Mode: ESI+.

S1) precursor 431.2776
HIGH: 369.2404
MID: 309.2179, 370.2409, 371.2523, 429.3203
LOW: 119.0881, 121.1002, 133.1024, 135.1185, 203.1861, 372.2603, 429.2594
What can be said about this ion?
Best ion formula, uncertain: C24H40NaO5+. Estimated probability 0.65. tR 7.8 min.
Peak formulas, by exact mass: 369.2404: C22H34NaO3+ (C2H6O2 lost) | 133.1024: C10H13+

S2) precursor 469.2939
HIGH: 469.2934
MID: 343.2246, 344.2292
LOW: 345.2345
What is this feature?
Best ion formula, uncertain: C27H42NaO5+. Estimated probability 0.66. tR 8.4 min.
Possible structures for C27H42O5 [M+Na]+ (probability): CC(C)CCCC(C)C1CCC2C(=CC(=O)OC3(C)CCC(O)CC3=O)C(=O)CCC21C 0.10 | trihydroxy-24-oxocalciol, C=C1C(=CC=C2CCCC3(C)C2CCC3C(C)CC(O)C(=O)C(C)(C)O)CC(O)CC1O 0.04 | something else 0.86
Peak formulas, by exact mass: 469.2934: C27H42NaO5+ (precursor) | 343.2246: C20H32NaO3+

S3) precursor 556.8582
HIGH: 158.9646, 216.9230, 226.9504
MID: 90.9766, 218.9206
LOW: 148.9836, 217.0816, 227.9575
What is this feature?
Reads as inorganic or metal-containing ion. Estimated probability 0.80. tR 12.0 min.

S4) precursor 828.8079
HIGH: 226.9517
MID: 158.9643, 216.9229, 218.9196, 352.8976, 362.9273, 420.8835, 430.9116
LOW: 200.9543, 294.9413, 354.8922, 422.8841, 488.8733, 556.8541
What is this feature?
Likely salt cluster ion: C11H11O22ClNa13+. Estimated probability 0.58. tR 12.2 min.

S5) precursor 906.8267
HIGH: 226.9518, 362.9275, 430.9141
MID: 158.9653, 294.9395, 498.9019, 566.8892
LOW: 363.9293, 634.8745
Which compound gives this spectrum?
Likely salt cluster ion: C13H13O26Na14+. Estimated probability 0.90. tR 12.3 min.

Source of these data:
Species: Kyphosus
MS platform: maXis
Study design: Untargeted LC-MS/MS of digesta from gut subsections of Kyphosus fish (stomach, midgut, hindgut, pyloric caeca) to describe how gut metabolomes change along the gastrointestinal tract. The design is observational, with five fish sampled at several gut positions, paired with 16S microbiota profiling.
Gut section: stomach
Material: gut digesta
Method: polar C18, ESI positive, DDA, maXis HD
Extract: 50% MeOH/H2O
Title: Fishgut Samples from Kona June 2019
Tags: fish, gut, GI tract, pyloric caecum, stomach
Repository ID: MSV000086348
